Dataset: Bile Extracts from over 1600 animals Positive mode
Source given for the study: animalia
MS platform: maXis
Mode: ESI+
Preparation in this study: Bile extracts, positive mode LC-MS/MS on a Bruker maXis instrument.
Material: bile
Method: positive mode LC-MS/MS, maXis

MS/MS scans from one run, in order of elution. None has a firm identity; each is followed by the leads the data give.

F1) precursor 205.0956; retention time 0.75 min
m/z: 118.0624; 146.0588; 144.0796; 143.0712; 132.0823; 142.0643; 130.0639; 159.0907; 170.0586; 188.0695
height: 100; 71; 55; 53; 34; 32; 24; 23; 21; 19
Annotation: Likely Tryptophan, NC(Cc1c[nH]c2ccccc12)C(=O)O (C11H12N2O2, [M+H]+).
Annotated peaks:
- 188.0695 C11H10NO2+ (loss of NH3)
- 170.0586 C11H8NO+ (loss of H2O + NH3)
- 159.0907 C10H11N2+ tryptophan immonium
- 146.0588 C9H8NO+ (loss of C2H5NO)
- 144.0796 C10H10N+ (loss of CH3NO2)
- 142.0643 C10H8N+ (loss of CH5NO2)
- 130.0639 C9H8N+ indolylmethyl (quinolinium)
Chance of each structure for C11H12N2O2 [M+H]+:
- Tryptophan, NC(Cc1c[nH]c2ccccc12)C(=O)O: 71%
- not listed: 29%

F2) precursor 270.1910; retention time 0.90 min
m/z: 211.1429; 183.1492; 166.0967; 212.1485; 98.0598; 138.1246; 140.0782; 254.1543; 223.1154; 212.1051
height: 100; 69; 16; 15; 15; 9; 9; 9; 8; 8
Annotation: Ion formula probably C12H24N5O2+.
Annotated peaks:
- 211.1429 C11H19N2O2+ (loss of CH5N3)
- 183.1492 C10H19N2O+ (loss of C2H5N3O)
- 166.0967 C8H12N3O+
- 98.0598 C5H8NO+
Chance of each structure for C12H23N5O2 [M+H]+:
- cyclo(L-Leu-Arg), CC(C)CC1NC(=O)C(CCCNC(=N)N)NC1=O: 39%
- CCC(C)C1NC(=O)C(CCCNC(=N)N)NC1=O (in silico): 5%
- not listed: 56%

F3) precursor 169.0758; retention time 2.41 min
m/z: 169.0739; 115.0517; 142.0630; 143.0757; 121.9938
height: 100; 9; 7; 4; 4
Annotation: Ion C11H9N2+, likely [M+H]+ of C11H8N2; structure open.

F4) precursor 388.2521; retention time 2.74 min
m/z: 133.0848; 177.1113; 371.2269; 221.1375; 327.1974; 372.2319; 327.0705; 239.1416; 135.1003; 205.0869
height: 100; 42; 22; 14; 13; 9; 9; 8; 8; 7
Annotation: Likely Octaethylene glycol, OCCOCCOCCOCCOCCOCCOCCOCCO (C16H34O9, [M+NH4]+).
Annotated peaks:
- 371.2269 C16H35O9+ (loss of NH3)
- 327.1974 C14H31O8+ (*OCCOCCOCCOCCOCCOCCOCCO)
- 177.1113 C8H17O4+ (*CCOCCOCCOCCO)
- 135.1003 C6H15O3+ (*CCOCCOCCO)
- 133.0848 C6H13O3+ (*CCOCCOCCO)
Chance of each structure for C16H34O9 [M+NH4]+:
- Octaethylene glycol, OCCOCCOCCOCCOCCOCCOCCOCCO: 87%
- not listed: 13%

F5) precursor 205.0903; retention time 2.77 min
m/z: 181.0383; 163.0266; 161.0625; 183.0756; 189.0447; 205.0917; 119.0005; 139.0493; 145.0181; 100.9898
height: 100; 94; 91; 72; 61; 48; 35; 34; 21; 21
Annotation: Formula: undetermined. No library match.

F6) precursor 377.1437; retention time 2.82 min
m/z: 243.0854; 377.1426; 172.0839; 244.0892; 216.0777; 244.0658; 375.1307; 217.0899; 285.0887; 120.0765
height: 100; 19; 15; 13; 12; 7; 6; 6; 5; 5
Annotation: [M+H]+ of C17H20N4O6; best candidate, uncertain: Riboflavin, Cc1cc2nc3c(=O)[nH]c(=O)nc-3n(CC(O)C(O)C(O)CO)c2cc1C.
Annotated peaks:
- 377.1426 precursor
- 217.0899 C7H13N4O4+
- 120.0765 C3H10N3O2+
Chance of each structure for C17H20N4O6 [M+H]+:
- Riboflavin, Cc1cc2nc3c(=O)[nH]c(=O)nc-3n(CC(O)C(O)C(O)CO)c2cc1C: 58%
- Cc1cc2nc(-c3nnco3)c(=O)n(CC(O)C(O)C(O)CO)c2cc1C: 11%
- Cc1cc2nc3[nH]c(=O)n(CC(O)C(O)C(O)CO)c(=O)c3nc2cc1C: 10%
- Cc1cccc2c1nc1c(=O)n(C)c(=O)nc-1n2CC(O)C(O)C(O)CO: 6%
- not listed: 15%

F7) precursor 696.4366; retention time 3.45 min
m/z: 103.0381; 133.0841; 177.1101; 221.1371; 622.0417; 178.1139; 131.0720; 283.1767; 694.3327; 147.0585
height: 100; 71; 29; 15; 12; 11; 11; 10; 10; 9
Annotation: Likely HO-PEG15-OH, OCCOCCOCCOCCOCCOCCOCCOCCOCCOCCOCCOCCOCCOCCOCCO (C30H62O16, [M+NH4]+).
Annotated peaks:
- 221.1371 C10H21O5+ (*CCOCCOCCOCCOCCO)
- 177.1101 C8H17O4+ (*CCOCCOCCOCCO)
- 133.0841 C6H13O3+ (*CCOCCOCCO)
- 103.0381 C4H7O3+
Chance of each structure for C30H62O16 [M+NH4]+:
- HO-PEG15-OH, OCCOCCOCCOCCOCCOCCOCCOCCOCCOCCOCCOCCOCCOCCOCCO: 78%
- not listed: 22%

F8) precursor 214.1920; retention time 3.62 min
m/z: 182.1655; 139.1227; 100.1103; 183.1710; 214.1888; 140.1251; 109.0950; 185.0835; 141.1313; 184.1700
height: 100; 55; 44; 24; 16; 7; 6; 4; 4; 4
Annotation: Mass differences fit CH4O to 182.1655. Fragments with one fitting formula: 139.1227 C8H15N2+. Tentative formulas, best first: C11H24N3O+ (72% of fragment height). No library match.

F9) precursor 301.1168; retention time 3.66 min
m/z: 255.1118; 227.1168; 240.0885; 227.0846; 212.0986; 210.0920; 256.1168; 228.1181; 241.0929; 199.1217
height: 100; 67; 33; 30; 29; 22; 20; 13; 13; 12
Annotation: Ion C16H17N2O4+, likely [M+H]+ of C16H16N2O4; structure open.
Annotated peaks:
- 255.1118 C15H15N2O2+ (loss of CH2O2)
- 227.1168 C14H15N2O+ (loss of C2H2O3)
- 210.0920 C14H12NO+ (loss of C2H5NO3)
- 199.1217 C13H15N2+

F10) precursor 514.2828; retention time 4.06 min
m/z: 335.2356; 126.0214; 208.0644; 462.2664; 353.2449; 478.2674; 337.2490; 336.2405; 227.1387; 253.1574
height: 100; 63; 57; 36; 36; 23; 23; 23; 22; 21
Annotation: Ion C26H44NO7S+, likely [M+H]+ of C26H43NO7S; structure open.
Annotated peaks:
- 353.2449 C24H33O2+
- 337.2490 C24H33O+
- 253.1574 C18H21O+
- 208.0644 C7H14NO4S+
- 126.0214 C2H8NO3S+
Chance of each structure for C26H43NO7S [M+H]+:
- 7-oxo-taurodeoxycholate, CC(CCC(=O)NCCS(=O)(=O)O)C1CCC2C3C(=O)CC4CC(O)CCC4(C)C3CC(O)C12C: 18%
- CC(CCC(=O)NCCS(=O)(=O)O)C1CCC2C3C(=O)C(O)C4CC(O)CCC4(C)C3CCC12C (in silico): 8%
- not listed: 74%

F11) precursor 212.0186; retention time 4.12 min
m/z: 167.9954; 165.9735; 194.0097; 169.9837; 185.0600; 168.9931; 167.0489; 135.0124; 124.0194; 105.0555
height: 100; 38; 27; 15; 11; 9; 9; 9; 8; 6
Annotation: Composition C9H10NOS2+; not identified further. A better scan would help confirm this. Some main peaks are unassigned, so the spectrum may be mixed.

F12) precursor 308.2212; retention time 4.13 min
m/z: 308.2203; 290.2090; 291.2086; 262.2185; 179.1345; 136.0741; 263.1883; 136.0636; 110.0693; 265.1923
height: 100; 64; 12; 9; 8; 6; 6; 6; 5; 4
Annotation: Ion C18H30NO3+, likely [M+H]+ of C18H29NO3; structure open. A better scan would help confirm this.
Annotated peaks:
- 308.2203 precursor
- 290.2090 C18H28NO2+ (loss of H2O)
- 136.0741 C8H10NO+

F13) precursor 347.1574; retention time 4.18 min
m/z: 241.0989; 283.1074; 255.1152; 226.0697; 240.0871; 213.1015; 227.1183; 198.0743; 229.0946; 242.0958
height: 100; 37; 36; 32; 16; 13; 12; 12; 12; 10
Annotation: Ion C18H23N2O5+, likely [M+H]+ of C18H22N2O5; structure open.

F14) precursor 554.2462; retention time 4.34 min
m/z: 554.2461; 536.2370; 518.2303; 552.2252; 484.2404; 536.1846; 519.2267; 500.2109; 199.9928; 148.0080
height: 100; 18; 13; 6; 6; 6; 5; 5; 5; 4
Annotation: Mass differences fit H2O to 536.2370, 3 H2O to 500.2109. Formula: undetermined. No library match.

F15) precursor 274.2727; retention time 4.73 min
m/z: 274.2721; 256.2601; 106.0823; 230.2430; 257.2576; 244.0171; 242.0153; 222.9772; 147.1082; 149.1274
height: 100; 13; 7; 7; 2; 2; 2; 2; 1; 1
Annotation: Ion C16H36NO2+, likely [M+H]+ of C16H35NO2; structure open.

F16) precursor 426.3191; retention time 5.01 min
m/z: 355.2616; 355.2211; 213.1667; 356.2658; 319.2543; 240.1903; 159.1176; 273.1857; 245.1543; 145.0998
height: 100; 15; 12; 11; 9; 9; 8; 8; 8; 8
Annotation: Likely cholic acid, CC(CCC(=O)O)C1CCC2C3C(O)CC4CC(O)CCC4(C)C3CC(O)C12C or a close isomer (C24H40O5, [M+NH4]+). Likely class: Steroids and steroid derivatives.
Annotated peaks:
- 355.2616 C24H35O2+ (loss of H9NO3)
- 159.1176 C12H15+
- 145.0998 C11H13+
Chance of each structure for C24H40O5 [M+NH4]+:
- cholic acid, CC(CCC(=O)O)C1CCC2C3C(O)CC4CC(O)CCC4(C)C3CC(O)C12C: 9%
- 1beta,3alpha,7alpha-Trihydroxy-5beta-cholan-24-oic Acid, CC(CCC(=O)O)C1CCC2C3C(O)CC4CC(O)CC(O)C4(C)C3CCC12C: 4%
- not listed: 87%

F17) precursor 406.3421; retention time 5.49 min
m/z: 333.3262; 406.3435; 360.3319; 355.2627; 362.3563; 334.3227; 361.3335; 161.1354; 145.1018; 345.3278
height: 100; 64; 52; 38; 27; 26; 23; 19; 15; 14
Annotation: Ion C24H44N3O2+, likely [M+H]+ of C24H43N3O2; structure open. A better scan would help confirm this.
Annotated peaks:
- 406.3435 precursor
- 360.3319 C23H42N3+ (loss of CH2O2)
- 345.3278 C23H41N2+ (loss of CH3NO2)
- 334.3227 C21H40N3+ (loss of C3H4O2)
- 333.3262 C22H41N2+ (loss of C2H3NO2)
- 145.1018 C11H13+

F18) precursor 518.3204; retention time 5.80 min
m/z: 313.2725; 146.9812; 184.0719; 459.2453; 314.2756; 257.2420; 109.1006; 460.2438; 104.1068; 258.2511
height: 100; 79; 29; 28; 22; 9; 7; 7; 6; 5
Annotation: A weak lead: LPC 16:0, C24H50NO7P, [M+Na]+.
Annotated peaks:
- 460.2438 C20H40NNaO7P+ (loss of C4H10)
- 459.2453 C21H41NaO7P+ (loss of C3H9N)
- 313.2725 C19H37O3+
- 146.9812 C2H5NaO4P+
- 109.1006 C8H13+
- 104.1068 C5H14NO+

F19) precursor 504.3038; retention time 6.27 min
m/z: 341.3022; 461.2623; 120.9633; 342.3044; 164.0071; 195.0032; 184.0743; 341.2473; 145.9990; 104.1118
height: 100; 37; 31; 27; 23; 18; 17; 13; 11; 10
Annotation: Likely the lipid LPE 18:0 (C23H48NO7P, [M+Na]+).
Annotated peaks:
- 461.2623 C21H43NaO7P+ (loss of C2H5N)
- 341.3022 C21H41O3+
- 184.0743 C12H10NO+
- 164.0071 C2H8NNaO4P+
- 145.9990 C4H5NO3P+

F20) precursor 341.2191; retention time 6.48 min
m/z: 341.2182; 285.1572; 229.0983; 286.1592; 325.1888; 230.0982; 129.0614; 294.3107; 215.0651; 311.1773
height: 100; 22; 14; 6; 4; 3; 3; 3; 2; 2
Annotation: Mass differences fit C4H8 to 285.1572. Tentative formulas, best first: C21H29N2O2+ (41% of fragment height). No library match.

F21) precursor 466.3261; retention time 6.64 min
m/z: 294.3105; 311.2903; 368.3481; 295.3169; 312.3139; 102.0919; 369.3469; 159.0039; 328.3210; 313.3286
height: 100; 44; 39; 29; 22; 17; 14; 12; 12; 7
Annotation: Ion formula probably C23H49NO6P+.

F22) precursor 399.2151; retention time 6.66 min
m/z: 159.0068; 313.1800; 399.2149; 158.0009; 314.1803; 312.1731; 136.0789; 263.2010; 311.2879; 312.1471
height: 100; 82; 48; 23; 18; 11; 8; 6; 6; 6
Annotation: Ion formula probably C19H36NaO5S+. A better scan would help confirm this.

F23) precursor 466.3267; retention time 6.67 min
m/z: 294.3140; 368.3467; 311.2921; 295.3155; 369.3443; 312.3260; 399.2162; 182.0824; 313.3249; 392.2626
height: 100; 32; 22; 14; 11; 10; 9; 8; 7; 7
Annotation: Ion formula probably C23H49NO6P+. Likely class: Glycerophospholipids.
Annotated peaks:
- 368.3467 C23H46NO2+ (loss of H3PO4)
- 312.3260 C20H42NO+
- 311.2921 C20H39O2+
- 294.3140 C20H40N+

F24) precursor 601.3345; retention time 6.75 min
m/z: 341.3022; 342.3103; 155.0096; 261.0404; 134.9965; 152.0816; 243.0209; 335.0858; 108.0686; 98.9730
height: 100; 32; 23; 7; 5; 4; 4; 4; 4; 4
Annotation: Likely the lipid LPI 18:0 (C27H53O12P, [M+H]+).
Annotated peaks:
- 341.3022 C21H41O3+
- 261.0404 C13H9O6+
- 155.0096 C3H8O5P+

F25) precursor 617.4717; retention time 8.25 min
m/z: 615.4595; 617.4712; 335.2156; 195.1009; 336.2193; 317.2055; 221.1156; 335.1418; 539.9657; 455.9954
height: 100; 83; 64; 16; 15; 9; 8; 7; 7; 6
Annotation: Ion formula probably C36H66NaO6+. A better scan would help confirm this.

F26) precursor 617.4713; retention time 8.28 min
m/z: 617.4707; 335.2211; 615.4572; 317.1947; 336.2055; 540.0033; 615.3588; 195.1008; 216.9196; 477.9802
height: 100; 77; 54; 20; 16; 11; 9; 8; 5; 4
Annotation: Ion C36H66NaO6+, likely [M+Na]+ of C36H66O6; structure open. A better scan would help confirm this.
Annotated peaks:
- 617.4707 precursor
- 335.2211 C20H31O4+
- 195.1008 C11H15O3+

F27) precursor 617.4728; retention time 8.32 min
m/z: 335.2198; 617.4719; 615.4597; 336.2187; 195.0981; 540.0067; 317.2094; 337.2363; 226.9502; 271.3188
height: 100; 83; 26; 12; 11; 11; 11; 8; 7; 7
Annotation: Ion C36H66NaO6+, likely [M+Na]+ of C36H66O6; structure open. A better scan would help confirm this.
Annotated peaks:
- 617.4719 precursor
- 195.0981 C9H16NaO3+

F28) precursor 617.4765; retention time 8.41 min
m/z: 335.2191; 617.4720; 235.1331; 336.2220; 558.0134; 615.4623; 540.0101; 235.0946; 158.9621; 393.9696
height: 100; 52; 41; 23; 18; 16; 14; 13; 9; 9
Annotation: Ion formula probably C36H66NaO6+. A better scan would help confirm this.
Annotated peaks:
- 617.4720 precursor
- 235.1331 C14H19O3+

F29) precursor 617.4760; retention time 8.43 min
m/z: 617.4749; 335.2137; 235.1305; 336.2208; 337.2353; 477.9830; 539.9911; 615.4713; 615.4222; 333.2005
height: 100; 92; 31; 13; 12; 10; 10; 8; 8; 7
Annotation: Ion formula probably C36H66NaO6+. A better scan would help confirm this.

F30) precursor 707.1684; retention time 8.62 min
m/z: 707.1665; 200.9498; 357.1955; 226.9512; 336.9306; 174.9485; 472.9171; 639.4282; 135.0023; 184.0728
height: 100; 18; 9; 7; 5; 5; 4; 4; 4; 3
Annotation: Reads as siloxane background ion. A better scan would help confirm this.
